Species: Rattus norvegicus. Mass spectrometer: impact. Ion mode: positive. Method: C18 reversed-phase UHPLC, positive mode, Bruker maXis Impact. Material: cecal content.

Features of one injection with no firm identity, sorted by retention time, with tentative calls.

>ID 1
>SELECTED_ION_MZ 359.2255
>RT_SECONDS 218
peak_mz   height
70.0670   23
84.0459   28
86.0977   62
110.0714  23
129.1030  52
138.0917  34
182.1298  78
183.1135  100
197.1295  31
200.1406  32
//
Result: By mass alone: 129.1030 C6H13N2O+, 110.0714 C5H8N3+. Commonly read as 110.0714 (histidine immonium), though other structures fit. No formula scored well. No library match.

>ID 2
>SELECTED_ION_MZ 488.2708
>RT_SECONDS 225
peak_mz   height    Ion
86.0975   100       C5H12N+
129.1029  64        C6H13N2O+
143.1187  55        C7H15N2O+
147.0772  47        C5H11N2O3+
159.0759  45
171.1145  47
200.1404  60        C9H18N3O2+
201.1231  45
215.1404  44        C10H19N2O3+
286.1400  48        C12H20N3O5+
//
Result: Likely formula C21H37N5O8 ([M+H]+, ion C21H38N5O8+). A better scan would help confirm this. Estimated probability 0.76.

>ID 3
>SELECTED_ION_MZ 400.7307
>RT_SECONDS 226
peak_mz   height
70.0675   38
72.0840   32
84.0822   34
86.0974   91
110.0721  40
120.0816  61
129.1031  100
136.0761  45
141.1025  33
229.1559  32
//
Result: By mass alone: 129.1031 C6H13N2O+, 120.0816 C8H10N+, 86.0974 C5H12N+. Commonly read as 120.0816 (phenylalanine immonium), 86.0974 (leucine or isoleucine immonium), though other structures fit. No formula scored well. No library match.
